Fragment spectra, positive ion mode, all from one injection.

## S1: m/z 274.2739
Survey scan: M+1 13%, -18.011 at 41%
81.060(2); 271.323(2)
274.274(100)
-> Ion formula probably C16H36NO2+. This scan alone may not settle the call. RT = 6.1 min Collision energy 25.

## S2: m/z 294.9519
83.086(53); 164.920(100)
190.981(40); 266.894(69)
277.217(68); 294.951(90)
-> Reads as inorganic or metal-containing ion. The spectrum may be mixed. RT = 6.1 min Collision energy 25.

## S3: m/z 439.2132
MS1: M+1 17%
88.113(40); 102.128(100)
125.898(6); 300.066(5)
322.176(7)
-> Fragments with one fitting formula: 102.128 C6H16N+, 88.113 C5H14N+. RT = 6.1 min Collision energy 25.

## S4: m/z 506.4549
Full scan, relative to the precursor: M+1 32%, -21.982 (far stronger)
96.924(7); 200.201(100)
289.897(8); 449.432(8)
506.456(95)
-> Ion formula probably C30H61NNaO3+. Another ion of the same compound would help confirm this. RT = 6.1 min Collision energy 25.

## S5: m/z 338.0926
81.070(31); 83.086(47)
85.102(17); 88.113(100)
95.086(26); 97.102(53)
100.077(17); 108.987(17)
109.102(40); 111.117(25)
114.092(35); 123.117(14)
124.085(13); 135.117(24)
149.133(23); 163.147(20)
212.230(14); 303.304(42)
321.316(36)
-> Fragments with one fitting formula: 114.092 C6H12NO+, 111.117 C8H15+, 109.102 C8H13+, 97.102 C7H13+, 95.086 C7H11+, 88.113 C5H14N+, 83.086 C6H11+, 81.070 C6H9+. The spectrum may be mixed. RT = 6.1 min Collision energy 25.

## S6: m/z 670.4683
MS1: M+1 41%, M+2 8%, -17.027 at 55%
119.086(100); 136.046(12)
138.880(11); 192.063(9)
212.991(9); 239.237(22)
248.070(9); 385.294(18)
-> C40H64NO7+; most likely C40H60O7 as [M+NH4]+. No structure assigned. This scan alone may not settle the call. RT = 6.1 min Collision energy 25.

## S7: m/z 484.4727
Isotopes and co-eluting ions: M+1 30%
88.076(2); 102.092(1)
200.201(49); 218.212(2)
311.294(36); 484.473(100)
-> Ion formula probably C30H62NO3+. This scan alone may not settle the call. RT = 6.1 min Collision energy 25.

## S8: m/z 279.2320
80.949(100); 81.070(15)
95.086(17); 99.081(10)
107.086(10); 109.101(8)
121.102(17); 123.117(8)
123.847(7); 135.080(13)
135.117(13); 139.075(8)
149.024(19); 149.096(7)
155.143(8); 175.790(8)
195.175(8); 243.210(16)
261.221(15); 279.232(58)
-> Composition C18H31O2+; not identified further. The spectrum may be mixed. RT = 6.1 min Collision energy 25.

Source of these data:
Source: Homo sapiens
Instrument: Thermo Q Exactive Orbitrap
Sample metadata: a blank or control run
Material: renal cancer cells
Method: positive ion mode
Medium: DMEM with 10% fetal bovine serum
Strain: RCC4
Genotype: control shRNA (shNC)
Extract: methanol-chloroform lipid extraction
Title: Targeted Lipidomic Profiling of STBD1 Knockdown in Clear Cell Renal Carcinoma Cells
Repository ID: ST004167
